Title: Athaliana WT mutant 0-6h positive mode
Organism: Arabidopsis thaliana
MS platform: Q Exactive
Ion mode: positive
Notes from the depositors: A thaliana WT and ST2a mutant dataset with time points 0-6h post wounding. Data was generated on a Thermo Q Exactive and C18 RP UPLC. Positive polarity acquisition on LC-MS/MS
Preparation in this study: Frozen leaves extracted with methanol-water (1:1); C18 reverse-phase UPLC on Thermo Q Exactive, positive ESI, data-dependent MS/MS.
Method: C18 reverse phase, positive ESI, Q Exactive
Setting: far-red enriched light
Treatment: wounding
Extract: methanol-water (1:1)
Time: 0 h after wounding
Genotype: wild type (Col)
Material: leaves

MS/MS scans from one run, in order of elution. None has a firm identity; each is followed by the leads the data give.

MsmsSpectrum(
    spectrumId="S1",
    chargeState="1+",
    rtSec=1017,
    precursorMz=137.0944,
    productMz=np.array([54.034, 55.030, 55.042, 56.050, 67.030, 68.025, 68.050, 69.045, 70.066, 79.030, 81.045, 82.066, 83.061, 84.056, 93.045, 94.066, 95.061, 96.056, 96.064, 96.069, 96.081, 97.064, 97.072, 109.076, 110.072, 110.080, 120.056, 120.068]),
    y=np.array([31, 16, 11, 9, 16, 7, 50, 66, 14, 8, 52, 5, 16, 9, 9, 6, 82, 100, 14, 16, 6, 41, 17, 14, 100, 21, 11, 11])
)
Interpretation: Mass differences fit NH3 to 120.068. Fragments with one fitting formula: 110.072 C5H8N3+, 109.076 C6H9N2+, 96.081 C6H10N+, 96.056 C4H6N3+, 95.061 C5H7N2+, 94.066 C6H8N+, 93.045 C5H5N2+, 84.056 C3H6N3+, 83.061 C4H7N2+, 82.066 C5H8N+, 81.045 C4H5N2+, 79.030 C4H3N2+, 70.066 C4H8N+, 69.045 C3H5N2+, 68.050 C4H6N+, 67.030 C3H3N2+. Often a marker: 110.072 (histidine immonium); isomers are possible.

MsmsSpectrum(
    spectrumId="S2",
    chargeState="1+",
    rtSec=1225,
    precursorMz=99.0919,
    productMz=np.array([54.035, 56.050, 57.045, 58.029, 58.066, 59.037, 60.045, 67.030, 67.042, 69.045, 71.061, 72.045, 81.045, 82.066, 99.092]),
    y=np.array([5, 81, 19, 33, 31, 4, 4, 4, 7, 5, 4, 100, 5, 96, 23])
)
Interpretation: Ion formula C5H11N2+; adduct and structure open. Estimated probability 0.99.
Fragment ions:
  99.092 C5H11N2+ (precursor)
  82.066 C5H8N+ (NH3 lost)
  71.061 C3H7N2+ (C2H4 lost)
  69.045 C3H5N2+ (C2H6 lost)
  58.066 C3H8N+ (C2H3N lost)
  57.045 C2H5N2+ (C3H6 lost)
  56.050 C3H6N+ (C2H5N lost)
  54.035 C3H4N+ (C2H7N lost)

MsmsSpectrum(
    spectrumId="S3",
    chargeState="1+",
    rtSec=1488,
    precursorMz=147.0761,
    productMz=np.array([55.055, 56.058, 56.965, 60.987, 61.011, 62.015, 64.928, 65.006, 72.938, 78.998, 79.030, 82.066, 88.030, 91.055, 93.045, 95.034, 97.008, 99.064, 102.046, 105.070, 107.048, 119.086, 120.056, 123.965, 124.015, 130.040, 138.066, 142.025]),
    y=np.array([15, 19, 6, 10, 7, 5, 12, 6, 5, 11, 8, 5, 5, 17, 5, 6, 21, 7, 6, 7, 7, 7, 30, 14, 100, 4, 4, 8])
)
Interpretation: Fragments with one fitting formula: 82.066 C5H8N+.

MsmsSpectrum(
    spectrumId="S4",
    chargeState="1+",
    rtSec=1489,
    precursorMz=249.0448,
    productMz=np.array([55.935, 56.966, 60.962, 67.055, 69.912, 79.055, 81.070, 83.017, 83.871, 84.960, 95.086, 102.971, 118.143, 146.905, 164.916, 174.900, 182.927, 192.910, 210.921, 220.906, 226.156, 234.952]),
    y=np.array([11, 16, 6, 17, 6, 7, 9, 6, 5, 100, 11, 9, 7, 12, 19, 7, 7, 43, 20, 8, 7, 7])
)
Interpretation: Likely inorganic or metal-containing ion. Estimated probability 0.65.
